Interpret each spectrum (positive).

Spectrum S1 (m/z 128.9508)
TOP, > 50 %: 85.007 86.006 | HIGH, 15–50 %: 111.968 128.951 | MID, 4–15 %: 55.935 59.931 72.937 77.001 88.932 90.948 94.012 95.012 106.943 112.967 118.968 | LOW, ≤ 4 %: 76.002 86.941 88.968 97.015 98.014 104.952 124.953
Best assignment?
Reads as inorganic or metal-containing ion. A better scan would help confirm this. Observed at 713 s.

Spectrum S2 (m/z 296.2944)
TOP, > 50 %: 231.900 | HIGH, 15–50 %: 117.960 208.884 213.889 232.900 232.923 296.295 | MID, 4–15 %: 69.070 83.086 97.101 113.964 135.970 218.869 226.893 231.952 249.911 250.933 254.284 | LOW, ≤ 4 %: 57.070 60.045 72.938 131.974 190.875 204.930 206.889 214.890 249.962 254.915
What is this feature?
Precursor loses C2H2O to 254.284. Best ion formula, uncertain: C19H38NO+. The call may need more than this one scan. Some main peaks are unassigned, so the spectrum may be mixed. Observed at 713 s.

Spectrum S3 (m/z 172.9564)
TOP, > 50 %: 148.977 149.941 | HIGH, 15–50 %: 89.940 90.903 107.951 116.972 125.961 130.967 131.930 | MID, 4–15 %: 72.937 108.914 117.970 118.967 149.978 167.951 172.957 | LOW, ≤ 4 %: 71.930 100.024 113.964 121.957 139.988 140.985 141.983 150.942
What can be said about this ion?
Reads as inorganic or metal-containing ion. Observed at 714 s.

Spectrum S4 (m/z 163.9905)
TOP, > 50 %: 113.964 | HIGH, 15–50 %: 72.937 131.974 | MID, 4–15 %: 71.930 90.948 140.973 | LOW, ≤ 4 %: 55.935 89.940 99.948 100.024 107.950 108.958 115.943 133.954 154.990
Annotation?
Reads as inorganic or metal-containing ion. Observed at 714 s.

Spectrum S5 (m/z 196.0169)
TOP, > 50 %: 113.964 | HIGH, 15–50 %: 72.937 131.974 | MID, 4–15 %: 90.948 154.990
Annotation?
Reads as inorganic or metal-containing ion. Observed at 714 s.

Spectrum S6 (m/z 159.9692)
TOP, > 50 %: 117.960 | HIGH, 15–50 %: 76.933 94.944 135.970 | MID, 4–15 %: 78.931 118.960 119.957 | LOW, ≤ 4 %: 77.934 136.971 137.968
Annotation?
Reads as inorganic or metal-containing ion. Observed at 714 s.

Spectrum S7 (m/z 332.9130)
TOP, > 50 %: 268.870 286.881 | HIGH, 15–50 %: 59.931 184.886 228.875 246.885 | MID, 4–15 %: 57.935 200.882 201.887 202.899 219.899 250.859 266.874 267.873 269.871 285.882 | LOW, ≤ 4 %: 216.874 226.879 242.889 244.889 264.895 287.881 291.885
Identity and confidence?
Reads as inorganic or metal-containing ion. Observed at 715 s.

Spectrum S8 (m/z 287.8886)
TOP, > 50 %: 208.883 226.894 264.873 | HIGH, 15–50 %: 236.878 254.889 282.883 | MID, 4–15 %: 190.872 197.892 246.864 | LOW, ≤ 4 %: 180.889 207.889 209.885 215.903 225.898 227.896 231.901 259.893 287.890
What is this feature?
Reads as inorganic or metal-containing ion. Observed at 715 s.

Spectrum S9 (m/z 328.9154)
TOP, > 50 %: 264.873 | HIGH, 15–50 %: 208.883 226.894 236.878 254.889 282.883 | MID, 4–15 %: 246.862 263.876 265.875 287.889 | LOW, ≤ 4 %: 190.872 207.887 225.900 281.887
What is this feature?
Reads as inorganic or metal-containing ion. Observed at 715 s.

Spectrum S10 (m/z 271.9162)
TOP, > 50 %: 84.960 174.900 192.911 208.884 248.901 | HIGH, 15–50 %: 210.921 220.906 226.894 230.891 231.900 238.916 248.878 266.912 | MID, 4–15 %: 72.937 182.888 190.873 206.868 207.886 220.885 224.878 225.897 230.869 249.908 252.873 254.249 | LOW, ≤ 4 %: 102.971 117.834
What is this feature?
Reads as inorganic or metal-containing ion. Observed at 715 s.

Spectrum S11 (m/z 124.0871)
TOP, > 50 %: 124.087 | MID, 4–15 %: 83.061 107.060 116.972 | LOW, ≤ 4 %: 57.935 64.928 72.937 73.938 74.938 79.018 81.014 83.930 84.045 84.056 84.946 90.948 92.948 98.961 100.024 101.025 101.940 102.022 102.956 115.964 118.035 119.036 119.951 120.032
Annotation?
Precursor loses NH3 to 107.060. Main product ions: 107.060 C6H7N2+, 84.056 C3H6N3+, 83.061 C4H7N2+. Ion formula C6H10N3+; adduct and structure open. Observed at 716 s.

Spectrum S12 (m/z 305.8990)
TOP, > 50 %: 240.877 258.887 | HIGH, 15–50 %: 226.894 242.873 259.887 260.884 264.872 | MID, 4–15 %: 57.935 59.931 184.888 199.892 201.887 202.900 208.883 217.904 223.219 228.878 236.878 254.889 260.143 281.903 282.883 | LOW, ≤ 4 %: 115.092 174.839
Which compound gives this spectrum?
Reads as inorganic or metal-containing ion. Observed at 716 s.

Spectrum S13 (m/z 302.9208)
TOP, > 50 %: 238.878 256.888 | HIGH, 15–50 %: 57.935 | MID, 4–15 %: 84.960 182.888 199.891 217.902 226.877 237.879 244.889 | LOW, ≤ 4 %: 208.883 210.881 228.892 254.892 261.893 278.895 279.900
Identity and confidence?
Reads as inorganic or metal-containing ion. Observed at 717 s.

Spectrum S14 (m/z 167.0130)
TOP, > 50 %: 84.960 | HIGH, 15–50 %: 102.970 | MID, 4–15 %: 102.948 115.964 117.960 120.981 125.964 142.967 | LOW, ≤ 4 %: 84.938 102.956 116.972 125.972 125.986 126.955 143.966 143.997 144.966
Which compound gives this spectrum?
Reads as inorganic or metal-containing ion. Observed at 717 s.

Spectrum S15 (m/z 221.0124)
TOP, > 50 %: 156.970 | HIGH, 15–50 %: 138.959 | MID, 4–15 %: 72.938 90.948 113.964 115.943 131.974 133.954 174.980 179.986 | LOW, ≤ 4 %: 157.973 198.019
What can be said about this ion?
Reads as inorganic or metal-containing ion. Observed at 718 s.

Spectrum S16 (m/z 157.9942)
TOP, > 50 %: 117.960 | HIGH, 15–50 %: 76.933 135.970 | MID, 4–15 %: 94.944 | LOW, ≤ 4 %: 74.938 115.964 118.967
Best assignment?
Reads as inorganic or metal-containing ion. Observed at 718 s.

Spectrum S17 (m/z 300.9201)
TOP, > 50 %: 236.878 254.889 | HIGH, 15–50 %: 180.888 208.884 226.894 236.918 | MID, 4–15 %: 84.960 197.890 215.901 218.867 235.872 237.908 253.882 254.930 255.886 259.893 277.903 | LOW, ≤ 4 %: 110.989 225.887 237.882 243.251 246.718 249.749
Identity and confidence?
Reads as inorganic or metal-containing ion. Observed at 718 s.

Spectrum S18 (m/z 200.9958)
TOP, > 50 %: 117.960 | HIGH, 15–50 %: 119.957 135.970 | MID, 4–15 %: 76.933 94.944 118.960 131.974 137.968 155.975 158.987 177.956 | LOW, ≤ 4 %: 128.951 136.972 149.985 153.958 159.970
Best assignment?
Reads as inorganic or metal-containing ion. Observed at 719 s.

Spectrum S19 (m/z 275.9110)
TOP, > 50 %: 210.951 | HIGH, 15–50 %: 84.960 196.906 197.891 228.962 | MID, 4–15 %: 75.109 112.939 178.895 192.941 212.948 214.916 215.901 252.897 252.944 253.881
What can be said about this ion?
Reads as inorganic or metal-containing ion. Observed at 719 s.

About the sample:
Instrument: Q Exactive
Preparation in this study: Sigma standard mixtures with sulfadimethoxine as internal standard; C18 reversed-phase UHPLC on Thermo Q Exactive, LC-MS/MS, 5 µL injection.
Method: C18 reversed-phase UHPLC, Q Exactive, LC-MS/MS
Run type: standard
Material: Sigma chemical standard mixture
Dataset: ONR - Primary - Standards
Tags: metabolomics, ONR, SEED, Standards
Accession: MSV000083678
